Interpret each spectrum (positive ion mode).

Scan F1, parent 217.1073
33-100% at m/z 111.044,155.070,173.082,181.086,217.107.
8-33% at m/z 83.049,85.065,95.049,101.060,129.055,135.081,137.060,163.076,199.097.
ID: Likely formula C10H16O5 ([M+H]+, ion C10H17O5+). Retention time: 126 s.
Annotated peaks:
  m/z 83.049 C5H7O+
  m/z 85.065 C5H9O+
  m/z 95.049 C6H7O+
  m/z 101.060 C5H9O2+
  m/z 111.044 C6H7O2+
  m/z 129.055 C6H9O3+ (loss of C4H8O2)
  m/z 135.081 C9H11O+ (loss of CH6O4)
  m/z 137.060 C8H9O2+ (loss of C2H8O3)
  m/z 155.070 C8H11O3+ (loss of C2H6O2)
  m/z 163.076 C10H11O2+ (loss of 3 H2O)
  m/z 173.082 C8H13O4+ (loss of C2H4O)
  m/z 181.086 C10H13O3+ (loss of 2 H2O)
  m/z 199.097 C10H15O4+ (loss of H2O)
  m/z 217.107 precursor

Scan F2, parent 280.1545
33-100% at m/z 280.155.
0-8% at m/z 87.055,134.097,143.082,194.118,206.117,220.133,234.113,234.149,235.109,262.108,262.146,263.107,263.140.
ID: The ion is C15H22NO4+. Retention time: 97 s.
Annotated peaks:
  m/z 134.097 C9H12N+
  m/z 194.118 C11H16NO2+ (loss of C4H6O2)
  m/z 220.133 C13H18NO2+ (loss of C2H4O2)
  m/z 234.113 C13H16NO3+ (loss of C2H6O)
  m/z 234.149 C14H20NO2+ (loss of CH2O2)
  m/z 280.155 precursor

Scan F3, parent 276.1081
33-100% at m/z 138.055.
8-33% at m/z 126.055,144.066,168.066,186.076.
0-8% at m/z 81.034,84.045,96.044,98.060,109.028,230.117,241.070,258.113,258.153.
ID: Likely N-Acetylmuramic Acid, CC(=O)NC1C(O)OC(CO)C(O)C1OC(C)C(=O)O (C11H19NO8, [M+H-H2O]+). Likely class: Organooxygen compounds. Retention time: 91 s.
Chance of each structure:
  N-Acetylmuramic Acid, CC(=O)NC1C(O)OC(CO)C(O)C1OC(C)C(=O)O as [M+H-H2O]+ 77%
  CC(O)=NC1C2OCC(O2)C(O)C1OC(C)C(=O)O as [M+H]+ 13%
  other 10%
Annotated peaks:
  m/z 96.044 C5H6NO+
  m/z 98.060 C5H8NO+
  m/z 126.055 C6H8NO2+
  m/z 138.055 C7H8NO2+
  m/z 144.066 C6H10NO3+
  m/z 168.066 C8H10NO3+
  m/z 186.076 C8H12NO4+ (loss of C3H6O3)

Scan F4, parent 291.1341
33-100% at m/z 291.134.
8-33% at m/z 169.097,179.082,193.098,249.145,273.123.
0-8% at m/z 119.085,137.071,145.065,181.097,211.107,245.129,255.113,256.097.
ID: Likely formula C15H18N2O4 ([M+H]+, ion C15H19N2O4+). Retention time: 114 s.
Annotated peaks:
  m/z 119.085 C9H11+
  m/z 137.071 C7H9N2O+
  m/z 145.065 C10H9O+
  m/z 169.097 C8H13N2O2+
  m/z 179.082 C9H11N2O2+
  m/z 181.097 C9H13N2O2+
  m/z 193.098 C10H13N2O2+ (loss of C5H6O2)
  m/z 211.107 C10H15N2O3+ (loss of C5H4O)
  m/z 245.129 C14H17N2O2+ (loss of CH2O2)
  m/z 255.113 C15H15N2O2+ (loss of 2 H2O)
  m/z 256.097 C15H14NO3+ (loss of H2O + NH3)
  m/z 273.123 C15H17N2O3+ (loss of H2O)
  m/z 291.134 precursor

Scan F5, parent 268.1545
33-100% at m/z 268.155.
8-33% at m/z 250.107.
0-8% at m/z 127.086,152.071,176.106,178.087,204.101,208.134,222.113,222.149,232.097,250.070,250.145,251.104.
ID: The ion is C14H22NO4+. Retention time: 113 s.

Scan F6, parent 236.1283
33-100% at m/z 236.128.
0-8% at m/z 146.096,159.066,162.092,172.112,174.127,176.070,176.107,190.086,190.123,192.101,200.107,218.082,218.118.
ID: Ion formula probably C13H18NO3+. Retention time: 66 s.
Annotated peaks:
  m/z 146.096 C10H12N+ (loss of C3H6O3)
  m/z 162.092 C10H12NO+ (loss of C3H6O2)
  m/z 172.112 C12H14N+ (loss of CH2O2 + H2O)
  m/z 174.127 C12H16N+ (loss of CH2O3)
  m/z 176.070 C10H10NO2+ (loss of C3H8O)
  m/z 176.107 C11H14NO+ (loss of C2H4O2)
  m/z 190.086 C11H12NO2+ (loss of C2H6O)
  m/z 190.123 C12H16NO+ (loss of CH2O2)
  m/z 192.101 C11H14NO2+ (loss of C2H4O)
  m/z 200.107 C13H14NO+ (loss of 2 H2O)
  m/z 218.118 C13H16NO2+ (loss of H2O)
  m/z 236.128 precursor

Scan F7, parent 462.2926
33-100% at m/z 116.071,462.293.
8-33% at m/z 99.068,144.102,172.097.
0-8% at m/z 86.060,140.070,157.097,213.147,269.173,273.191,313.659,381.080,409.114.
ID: Fragments with one fitting formula: 172.097 C8H14NO3+, 157.097 C7H13N2O2+, 144.102 C7H14NO2+, 116.071 C5H10NO2+, 86.060 C4H8NO+. Tentative formulas, best first: C20H40N5O7+ 0.12. Retention time: 93 s.

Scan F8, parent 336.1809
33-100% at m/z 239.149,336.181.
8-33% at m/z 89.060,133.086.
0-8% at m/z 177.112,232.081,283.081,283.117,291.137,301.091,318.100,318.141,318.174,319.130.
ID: Ion formula probably C18H26NO5+. The call may need more than this one scan. Retention time: 132 s.

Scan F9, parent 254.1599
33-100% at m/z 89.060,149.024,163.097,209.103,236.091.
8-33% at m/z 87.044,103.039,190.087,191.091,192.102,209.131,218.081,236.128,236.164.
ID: Ion formula probably C10H24NO6+. Retention time: 113 s.

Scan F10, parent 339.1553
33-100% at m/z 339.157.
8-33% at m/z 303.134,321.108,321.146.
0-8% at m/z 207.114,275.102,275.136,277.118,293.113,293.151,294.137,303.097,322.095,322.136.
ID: Ion formula probably C16H23N2O6+. Retention time: 125 s.
Annotated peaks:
  m/z 207.114 C11H15N2O2+
  m/z 277.118 C14H17N2O4+ (loss of C2H6O2)
  m/z 293.113 C14H17N2O5+ (loss of C2H6O)
  m/z 293.151 C15H21N2O4+ (loss of CH2O2)
  m/z 303.134 C16H19N2O4+ (loss of 2 H2O)
  m/z 321.146 C16H21N2O5+ (loss of H2O)
  m/z 339.157 precursor

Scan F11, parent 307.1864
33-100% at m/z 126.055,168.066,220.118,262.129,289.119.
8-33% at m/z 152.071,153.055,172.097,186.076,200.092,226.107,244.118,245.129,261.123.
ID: Neutral losses: C2H7N to 262.129. Fragments with one fitting formula: 172.097 C8H14NO3+. Retention time: 128 s.

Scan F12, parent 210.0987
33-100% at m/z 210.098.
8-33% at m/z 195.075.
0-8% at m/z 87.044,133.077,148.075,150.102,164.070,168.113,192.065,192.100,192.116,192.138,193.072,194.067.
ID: Ion formula probably C8H12N5O2+. Retention time: 131 s.
Annotated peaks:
  m/z 87.044 C4H7O2+
  m/z 148.075 C7H8N4+•
  m/z 192.065 C8H8N4O2+•
  m/z 193.072 C8H9N4O2+ (loss of NH3)
  m/z 194.067 C7H8N5O2+ (loss of CH4)
  m/z 195.075 C7H9N5O2+•
  m/z 210.098 precursor

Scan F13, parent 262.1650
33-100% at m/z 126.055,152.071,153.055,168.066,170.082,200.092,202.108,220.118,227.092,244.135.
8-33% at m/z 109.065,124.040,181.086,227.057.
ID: Ion formula probably C12H24NO5+. The call may need more than this one scan. Retention time: 124 s.
Annotated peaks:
  m/z 109.065 C7H9O+
  m/z 181.086 C10H13O3+ (loss of C2H11NO2)
  m/z 200.092 C9H14NO4+ (loss of C3H10O)
  m/z 202.108 C9H16NO4+ (loss of C3H8O)
  m/z 220.118 C9H18NO5+ (loss of C3H6)

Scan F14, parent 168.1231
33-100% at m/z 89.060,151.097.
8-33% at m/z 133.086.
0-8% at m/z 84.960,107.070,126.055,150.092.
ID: Likely Triethylene glycol, OCCOCCOCCO (C6H14O4, [M+NH4]+). Likely class: Organooxygen compounds. Retention time: 64 s.
Chance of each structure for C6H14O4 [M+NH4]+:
  Triethylene glycol, OCCOCCOCCO 81%
  other 19%
Annotated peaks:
  m/z 89.060 C4H9O2+ (loss of C2H9NO2)
  m/z 107.070 C4H11O3+ (loss of C2H7NO)
  m/z 133.086 C6H13O3+ (loss of H2O + NH3)
  m/z 151.097 C6H15O4+ (loss of NH3)

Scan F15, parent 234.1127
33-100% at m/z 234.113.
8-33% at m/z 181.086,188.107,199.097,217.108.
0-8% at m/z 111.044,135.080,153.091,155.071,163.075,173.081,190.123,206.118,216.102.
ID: Ion formula probably C13H16NO3+. Retention time: 127 s.
Annotated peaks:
  m/z 111.044 C6H7O2+
  m/z 135.080 C9H11O+ (loss of C4H5NO2)
  m/z 153.091 C9H13O2+ (loss of C4H3NO)
  m/z 155.071 C8H11O3+ (loss of C5H5N)
  m/z 163.075 C10H11O2+ (loss of C3H5NO)
  m/z 181.086 C10H13O3+ (loss of C3H3N)
  m/z 188.107 C12H14NO+ (loss of CH2O2)
  m/z 190.123 C12H16NO+ (loss of CO2)
  m/z 206.118 C12H16NO2+ (loss of CO)
  m/z 216.102 C13H14NO2+ (loss of H2O)
  m/z 234.113 precursor

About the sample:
Source given for the study: environmental samples
Acquired on: Q Exactive
Setting: coral reef
Material: reef water dissolved organic matter
Study: Moorea2021 Diel PearlJam Recharge
Repository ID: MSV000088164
